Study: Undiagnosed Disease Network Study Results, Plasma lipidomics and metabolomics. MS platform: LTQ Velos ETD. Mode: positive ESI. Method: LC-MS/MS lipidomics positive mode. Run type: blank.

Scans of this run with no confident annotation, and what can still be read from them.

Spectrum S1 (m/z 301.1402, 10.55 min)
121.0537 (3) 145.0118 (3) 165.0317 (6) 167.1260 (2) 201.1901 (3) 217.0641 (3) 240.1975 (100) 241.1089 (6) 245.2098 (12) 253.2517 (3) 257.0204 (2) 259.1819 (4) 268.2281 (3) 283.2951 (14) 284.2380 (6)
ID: The ion is C16H22NaO4+. This ion alone may not settle the call.

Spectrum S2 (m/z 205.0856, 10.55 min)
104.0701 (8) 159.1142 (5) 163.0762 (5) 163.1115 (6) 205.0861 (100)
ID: Tentative composition C12H13O3+. This scan alone may not settle the call.

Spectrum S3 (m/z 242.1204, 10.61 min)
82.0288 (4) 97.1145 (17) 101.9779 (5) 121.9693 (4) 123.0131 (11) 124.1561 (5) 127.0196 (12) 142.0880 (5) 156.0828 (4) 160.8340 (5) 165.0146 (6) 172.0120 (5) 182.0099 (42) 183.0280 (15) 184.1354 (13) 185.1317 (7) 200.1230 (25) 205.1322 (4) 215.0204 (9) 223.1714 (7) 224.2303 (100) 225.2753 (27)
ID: Tentative composition C12H20NO2S+. This scan alone may not settle the call. Some main peaks are unassigned, so the spectrum may be mixed.

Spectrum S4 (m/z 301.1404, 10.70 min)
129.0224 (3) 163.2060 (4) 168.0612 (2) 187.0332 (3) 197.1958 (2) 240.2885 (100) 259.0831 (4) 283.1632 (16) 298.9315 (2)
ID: Tentative composition C16H22NaO4+. This scan alone may not settle the call.

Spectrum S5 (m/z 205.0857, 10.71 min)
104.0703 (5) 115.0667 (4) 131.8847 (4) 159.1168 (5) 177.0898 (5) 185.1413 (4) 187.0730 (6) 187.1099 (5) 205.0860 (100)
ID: Tentative composition C12H13O3+. This scan alone may not settle the call.

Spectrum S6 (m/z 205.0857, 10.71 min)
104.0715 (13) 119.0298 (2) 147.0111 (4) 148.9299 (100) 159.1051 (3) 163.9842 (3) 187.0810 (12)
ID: Tentative composition C12H13O3+. This scan alone may not settle the call. Some main peaks are unassigned, so the spectrum may be mixed.

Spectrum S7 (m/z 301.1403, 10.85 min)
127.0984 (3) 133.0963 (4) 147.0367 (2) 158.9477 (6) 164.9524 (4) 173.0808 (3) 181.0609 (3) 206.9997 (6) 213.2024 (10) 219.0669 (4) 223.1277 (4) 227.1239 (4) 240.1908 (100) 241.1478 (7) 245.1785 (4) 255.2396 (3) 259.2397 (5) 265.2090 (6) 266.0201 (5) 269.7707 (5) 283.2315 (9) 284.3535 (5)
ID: Tentative composition C16H22NaO4+. This scan alone may not settle the call.

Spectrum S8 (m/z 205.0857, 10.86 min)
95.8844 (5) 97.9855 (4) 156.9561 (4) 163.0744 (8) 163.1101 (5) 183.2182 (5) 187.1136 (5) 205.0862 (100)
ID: Tentative composition C12H13O3+.

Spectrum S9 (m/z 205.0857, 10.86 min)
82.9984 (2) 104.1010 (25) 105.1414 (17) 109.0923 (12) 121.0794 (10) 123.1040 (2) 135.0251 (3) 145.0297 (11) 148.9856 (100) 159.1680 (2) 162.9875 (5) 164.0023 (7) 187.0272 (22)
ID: Tentative composition C12H13O3+. This scan alone may not settle the call. Some main peaks are unassigned, so the spectrum may be mixed.

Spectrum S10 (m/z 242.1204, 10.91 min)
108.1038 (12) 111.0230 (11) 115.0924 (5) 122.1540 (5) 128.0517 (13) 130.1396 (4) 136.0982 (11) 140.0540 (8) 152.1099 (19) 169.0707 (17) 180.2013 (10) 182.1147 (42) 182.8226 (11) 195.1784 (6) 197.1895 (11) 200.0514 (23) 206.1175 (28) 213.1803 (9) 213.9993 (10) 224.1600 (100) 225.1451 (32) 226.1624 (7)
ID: Tentative composition C12H20NO2S+. This scan alone may not settle the call. Some main peaks are unassigned, so the spectrum may be mixed.

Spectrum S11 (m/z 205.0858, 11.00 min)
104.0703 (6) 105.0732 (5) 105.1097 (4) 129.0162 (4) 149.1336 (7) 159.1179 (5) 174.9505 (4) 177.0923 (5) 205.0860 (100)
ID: Tentative composition C12H13O3+. This scan alone may not settle the call.

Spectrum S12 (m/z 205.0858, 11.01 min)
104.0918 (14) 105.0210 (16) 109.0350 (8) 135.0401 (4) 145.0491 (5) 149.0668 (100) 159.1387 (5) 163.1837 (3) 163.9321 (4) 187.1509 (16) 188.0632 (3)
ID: Tentative composition C12H13O3+. This scan alone may not settle the call. Some main peaks are unassigned, so the spectrum may be mixed.

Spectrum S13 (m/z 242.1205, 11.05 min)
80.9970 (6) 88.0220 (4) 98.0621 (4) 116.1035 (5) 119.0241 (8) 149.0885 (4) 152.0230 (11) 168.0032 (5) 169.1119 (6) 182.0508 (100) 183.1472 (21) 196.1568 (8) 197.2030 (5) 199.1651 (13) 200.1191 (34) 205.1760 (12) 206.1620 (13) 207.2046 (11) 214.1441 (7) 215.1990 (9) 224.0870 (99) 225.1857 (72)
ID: Tentative composition C12H20NO2S+. This scan alone may not settle the call. Some main peaks are unassigned, so the spectrum may be mixed.

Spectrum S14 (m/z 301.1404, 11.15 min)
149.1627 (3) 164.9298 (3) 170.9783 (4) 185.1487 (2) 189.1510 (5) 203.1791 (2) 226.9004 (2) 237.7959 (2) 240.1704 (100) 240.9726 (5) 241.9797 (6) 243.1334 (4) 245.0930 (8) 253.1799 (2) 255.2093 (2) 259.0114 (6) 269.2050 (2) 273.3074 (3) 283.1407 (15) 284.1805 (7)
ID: Tentative composition C16H22NaO4+. This scan alone may not settle the call.

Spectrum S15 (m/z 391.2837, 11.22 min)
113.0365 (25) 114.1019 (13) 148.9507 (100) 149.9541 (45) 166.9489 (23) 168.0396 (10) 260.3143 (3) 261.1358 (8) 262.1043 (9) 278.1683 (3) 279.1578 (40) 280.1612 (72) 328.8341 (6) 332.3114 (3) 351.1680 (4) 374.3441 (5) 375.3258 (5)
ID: Tentative composition C24H39O4+. Some main peaks are unassigned, so the spectrum may be mixed.
